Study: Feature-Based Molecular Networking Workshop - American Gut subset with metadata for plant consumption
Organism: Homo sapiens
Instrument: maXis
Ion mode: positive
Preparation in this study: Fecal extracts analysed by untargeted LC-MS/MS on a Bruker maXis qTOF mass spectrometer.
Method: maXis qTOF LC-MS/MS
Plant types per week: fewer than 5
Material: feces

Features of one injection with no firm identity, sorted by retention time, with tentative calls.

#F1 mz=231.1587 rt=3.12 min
peaks = [(81.072,146),(83.089,255),(85.064,53,"C5H9O+"),(86.096,50),(93.068,36),(95.088,90),(97.067,157),(97.101,47,"C7H13+"),(99.081,37),(105.069,41,"C8H9+"),(109.101,110,"C8H13+"),(111.081,108,"C7H11O+"),(115.074,66),(121.102,51,"C9H13+"),(123.118,36),(125.097,145,"C8H13O+"),(129.089,87),(132.103,133),(133.100,35),(146.018,54),(149.132,325),(167.113,74),(167.143,999,"C11H19O+ (loss of CH2O2 + H2O)"),(168.147,98),(185.153,531,"C11H21O2+ (loss of CH2O2)"),(186.156,38),(205.050,38),(213.196,45)]
The ion is C12H23O4+. This scan alone may not settle the call.

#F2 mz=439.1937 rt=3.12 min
peaks = [(81.069,30,"C6H9+"),(91.055,23),(105.067,43),(119.085,24,"C9H11+"),(133.065,31,"C9H9O+"),(133.086,21),(133.104,46,"C7H14FO+"),(142.080,27),(149.135,19,"C8H18FO+"),(159.116,26),(160.086,20),(175.111,59,"C12H15O+"),(184.096,19),(193.129,28),(235.133,26,"C14H19O3+"),(237.153,32),(253.146,31,"C11H22FO5+"),(281.155,20),(317.135,55),(319.141,30),(377.155,180,"C21H23F2O4+ (loss of C2H6O2)"),(379.170,133,"C21H25F2O4+ (loss of C2H4O2)"),(380.184,39),(381.187,38,"C21H27F2O4+ (loss of C2H2O2)"),(437.170,96),(437.240,25),(437.290,26),(439.192,999,"C23H29F2O6+ (precursor)")]
Ion formula probably C23H29F2O6+.
Structure candidates for C23H28F2O6 [M+H]+, most likely first: CC(F)(F)C(=O)OC1C2CC3C1OC(=O)C3C2C(=O)OC1(C)C2CC3CC(C2)CC1C3 (0.38); not listed (0.62)

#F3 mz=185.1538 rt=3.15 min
peaks = [(81.071,59,"C6H9+"),(83.050,184,"C5H7O+"),(83.086,300,"C6H11+"),(85.058,66),(93.072,325),(95.084,118),(97.065,84,"C6H9O+ (loss of C5H12O)"),(97.101,107,"C7H13+ (loss of C4H8O2)"),(102.067,64),(107.087,89,"C8H11+ (loss of C3H10O2)"),(109.100,345),(111.079,102),(115.083,109),(120.044,93),(121.101,125,"C9H13+ (loss of C2H8O2)"),(123.118,64,"C9H15+ (loss of C2H6O2)"),(125.093,68),(125.128,104),(143.143,139,"C9H19O+ (loss of C2H2O)"),(149.137,377),(150.137,125),(153.960,84),(167.142,999,"C11H19O+ (loss of H2O)"),(168.144,82),(174.092,129),(181.118,68),(185.152,272,"C11H21O2+ (precursor)")]
[M+H]+ of C11H20O2; a weak lead is gamma-Undecalactone, CCCCCCCC1CCC(=O)O1 or something close to it. Class: Lactones.
Structure candidates for C11H20O2 [M+H]+, most likely first: delta-Undecalactone, CCCCCCC1CCCC(=O)O1 (0.19); CCCCCCC1(C)CCC(=O)O1 (0.09); 5-methyl-6-pentyloxan-2-one, CCCCCC1OC(=O)CCC1C (0.08); gamma-Undecalactone, CCCCCCCC1CCC(=O)O1 (0.06); 7-pentyloxepan-2-one, CCCCCC1CCCCC(=O)O1 (0.06); not listed (0.52)

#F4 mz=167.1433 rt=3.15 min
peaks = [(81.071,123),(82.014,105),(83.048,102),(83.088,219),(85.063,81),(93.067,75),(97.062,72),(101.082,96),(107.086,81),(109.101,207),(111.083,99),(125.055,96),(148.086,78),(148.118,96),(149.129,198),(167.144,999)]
Likely formula C11H18O ([M+H]+, ion C11H19O+).

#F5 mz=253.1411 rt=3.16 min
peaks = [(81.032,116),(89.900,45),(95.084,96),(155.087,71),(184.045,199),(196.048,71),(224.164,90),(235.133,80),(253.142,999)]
The ion is C12H22NaO4+. This ion alone may not settle the call.

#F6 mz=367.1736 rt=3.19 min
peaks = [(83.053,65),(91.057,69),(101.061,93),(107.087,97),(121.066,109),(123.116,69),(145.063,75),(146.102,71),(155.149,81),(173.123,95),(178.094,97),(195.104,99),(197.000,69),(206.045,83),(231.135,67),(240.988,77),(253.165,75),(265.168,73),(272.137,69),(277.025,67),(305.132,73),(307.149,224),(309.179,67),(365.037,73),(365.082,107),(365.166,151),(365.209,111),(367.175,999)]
Ion formula probably C17H28NaO7+. This scan alone may not settle the call.

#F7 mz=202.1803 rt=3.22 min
peaks = [(100.075,5),(127.075,7),(144.055,6),(155.073,8),(156.175,23,"C10H22N+ (loss of CH2O2)"),(165.168,6),(174.186,260,"C10H24NO+ (loss of CO)"),(175.184,19),(183.963,5),(184.172,106),(185.173,9),(186.193,14),(193.099,6),(202.181,999,"C11H24NO2+ (precursor)")]
Likely formula C11H23NO2 ([M+H]+, ion C11H24NO2+). This scan alone may not settle the call.
Structure candidates for C11H23NO2 [M+H]+, most likely first: 11-aminoundecanoicacid, NCCCCCCCCCCC(=O)O (0.24); not listed (0.76)

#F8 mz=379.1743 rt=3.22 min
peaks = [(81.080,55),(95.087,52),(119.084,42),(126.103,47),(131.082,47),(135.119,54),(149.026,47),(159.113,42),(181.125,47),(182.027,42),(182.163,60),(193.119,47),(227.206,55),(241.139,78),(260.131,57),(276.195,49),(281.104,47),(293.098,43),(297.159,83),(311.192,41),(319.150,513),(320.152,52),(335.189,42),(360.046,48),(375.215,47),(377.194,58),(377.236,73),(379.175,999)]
Ion formula probably C18H28NaO7+. This scan alone may not settle the call.

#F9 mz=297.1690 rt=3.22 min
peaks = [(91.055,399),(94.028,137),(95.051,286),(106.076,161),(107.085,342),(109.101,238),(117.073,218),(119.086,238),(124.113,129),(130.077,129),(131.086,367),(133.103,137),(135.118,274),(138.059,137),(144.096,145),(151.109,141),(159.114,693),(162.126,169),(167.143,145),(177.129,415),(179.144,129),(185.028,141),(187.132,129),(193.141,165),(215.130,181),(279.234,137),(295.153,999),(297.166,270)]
Ion formula probably C16H25O5+.

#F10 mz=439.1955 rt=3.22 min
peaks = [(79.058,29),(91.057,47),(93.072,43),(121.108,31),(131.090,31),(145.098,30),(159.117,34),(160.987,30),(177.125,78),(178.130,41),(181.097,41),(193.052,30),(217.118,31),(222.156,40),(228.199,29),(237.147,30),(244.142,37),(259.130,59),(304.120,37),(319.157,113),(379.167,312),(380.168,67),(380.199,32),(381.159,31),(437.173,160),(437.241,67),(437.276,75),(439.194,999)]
Small ions: 159.117 C12H15+.

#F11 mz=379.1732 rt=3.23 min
peaks = [(86.096,37),(99.046,25),(107.048,26,"C5H8NaO+"),(121.099,45),(122.108,28),(123.058,35),(131.092,55),(144.095,37),(147.016,27),(153.130,27),(159.119,61),(177.127,52),(181.123,61,"C11H17O2+"),(184.077,27),(199.107,37),(217.080,31),(225.122,30),(237.140,31),(261.129,28),(298.173,64),(319.152,464,"C16H24NaO5+ (loss of C2H4O2)"),(345.222,26),(351.190,26),(361.147,25),(361.178,27),(374.691,26),(377.229,34),(379.172,999,"C18H28NaO7+ (precursor)")]
Likely formula C18H28O7 ([M+Na]+, ion C18H28NaO7+). Class: Carboxylic acids and derivatives. This scan alone may not settle the call.

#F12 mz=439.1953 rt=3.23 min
peaks = [(79.055,23,"C6H7+"),(91.057,19),(95.089,29),(111.081,34,"C7H11O+"),(119.088,19),(120.092,25),(131.084,26),(135.120,25),(145.100,53),(155.103,20),(157.102,37,"C12H13+"),(159.114,43),(175.112,28,"C12H15O+"),(177.128,44,"C12H17O+"),(178.132,28),(235.138,20),(259.130,19,"C14H20NaO3+"),(280.086,23),(319.151,79,"C16H24NaO5+"),(320.155,37),(335.190,19),(377.154,41),(379.175,337,"C18H28NaO7+ (loss of C2H4O2)"),(386.235,21),(436.286,21),(437.174,63),(437.237,67),(439.194,999,"C20H32NaO9+ (precursor)")]
Ion formula probably C20H32NaO9+.

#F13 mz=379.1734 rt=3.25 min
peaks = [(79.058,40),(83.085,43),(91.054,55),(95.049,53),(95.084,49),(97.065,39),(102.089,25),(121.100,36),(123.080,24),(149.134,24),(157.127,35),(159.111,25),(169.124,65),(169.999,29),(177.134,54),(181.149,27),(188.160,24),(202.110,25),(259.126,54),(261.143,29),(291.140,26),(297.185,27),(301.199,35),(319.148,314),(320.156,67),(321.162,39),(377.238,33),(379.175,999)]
Ion formula probably C18H28NaO7+.

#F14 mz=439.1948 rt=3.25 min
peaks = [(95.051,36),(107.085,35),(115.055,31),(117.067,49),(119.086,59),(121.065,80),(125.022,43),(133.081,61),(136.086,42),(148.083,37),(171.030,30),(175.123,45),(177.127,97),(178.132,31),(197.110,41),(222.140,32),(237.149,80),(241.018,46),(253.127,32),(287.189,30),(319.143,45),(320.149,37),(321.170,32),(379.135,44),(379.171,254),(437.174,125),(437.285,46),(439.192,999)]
Small ions: 119.086 C9H11+, 115.055 C9H7+, 107.085 C8H11+.

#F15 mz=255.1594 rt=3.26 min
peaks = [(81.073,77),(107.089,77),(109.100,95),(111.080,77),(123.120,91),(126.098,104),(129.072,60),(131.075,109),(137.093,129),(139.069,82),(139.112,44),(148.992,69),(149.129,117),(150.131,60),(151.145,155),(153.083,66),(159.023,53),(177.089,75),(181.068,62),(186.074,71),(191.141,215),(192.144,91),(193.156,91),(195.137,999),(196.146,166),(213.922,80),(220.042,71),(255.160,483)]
Ion formula probably C14H23O4+.

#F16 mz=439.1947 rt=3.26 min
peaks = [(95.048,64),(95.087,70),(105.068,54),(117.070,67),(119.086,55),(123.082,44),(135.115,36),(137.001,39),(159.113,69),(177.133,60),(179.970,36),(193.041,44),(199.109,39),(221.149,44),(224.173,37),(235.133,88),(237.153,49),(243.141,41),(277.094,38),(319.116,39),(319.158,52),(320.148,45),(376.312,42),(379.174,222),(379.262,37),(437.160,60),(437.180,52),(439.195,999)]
Neutral losses: C2H4O2 to 379.174. Small ions: 119.086 C9H11+, 117.070 C9H9+.

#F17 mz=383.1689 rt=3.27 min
peaks = [(79.054,15,"C6H7+"),(93.069,62,"C7H9+"),(95.083,10),(97.067,12),(109.065,16,"C7H9O+"),(117.071,13,"C9H9+"),(119.087,10),(121.102,244,"C9H13+"),(177.126,16,"C10H18NaO+"),(179.146,11),(203.103,26),(212.060,10),(241.147,18),(261.143,19),(263.129,31,"C15H19O4+"),(279.121,18,"C13H20NaO5+"),(301.166,11),(321.165,89),(322.171,14),(323.147,258,"C15H24NaO6+ (loss of C2H4O2)"),(323.186,20),(323.269,11),(324.152,46),(339.120,11),(381.094,10),(381.189,300),(381.269,10),(383.169,999,"C17H28NaO8+ (precursor)")]
Likely formula C17H28O8 ([M+Na]+, ion C17H28NaO8+). Class: Carboxylic acids and derivatives.
Structure candidates for C17H28O8 [M+Na]+, most likely first: 4,6,8-triacetyloxynonan-2-yl acetate, CC(=O)OC(C)CC(CC(CC(C)OC(C)=O)OC(C)=O)OC(C)=O (0.25); [5-acetyloxy-3,3-bis(2-acetyloxyethyl)pentyl] acetate, CC(=O)OCCC(CCOC(C)=O)(CCOC(C)=O)CCOC(C)=O (0.23); [(2R,3R,4R,5S)-3,4,5-triacetyloxynonan-2-yl] acetate, CCCCC(OC(C)=O)C(OC(C)=O)C(OC(C)=O)C(C)OC(C)=O (0.08); not listed (0.44)

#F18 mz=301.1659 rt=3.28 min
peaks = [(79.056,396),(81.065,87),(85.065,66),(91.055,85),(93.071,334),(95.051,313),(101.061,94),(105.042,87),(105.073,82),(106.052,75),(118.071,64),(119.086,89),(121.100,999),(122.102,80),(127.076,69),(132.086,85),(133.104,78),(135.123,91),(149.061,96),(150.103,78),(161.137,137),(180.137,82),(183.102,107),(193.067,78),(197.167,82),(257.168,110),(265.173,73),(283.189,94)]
The ion is C15H25O6+. This scan alone may not settle the call.

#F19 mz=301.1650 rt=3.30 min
peaks = [(77.039,166,"C6H5+"),(79.055,744,"C6H7+"),(81.070,233,"C6H9+"),(93.070,624,"C7H9+"),(94.075,115),(95.085,118,"C7H11+"),(97.103,98),(105.071,120,"C8H9+"),(106.075,108),(107.083,190),(109.103,187),(111.024,91),(119.083,257),(121.101,999,"C9H13+"),(123.077,166),(125.100,115),(128.109,94),(133.099,269),(135.112,221),(161.100,159),(161.134,377,"C12H17+"),(162.136,209),(202.103,108),(228.270,240),(239.167,149,"C14H23O3+ (loss of CH2O3)"),(282.170,94),(299.187,106),(301.162,98,"C15H25O6+ (precursor)")]
Likely formula C15H24O6 ([M+H]+, ion C15H25O6+).
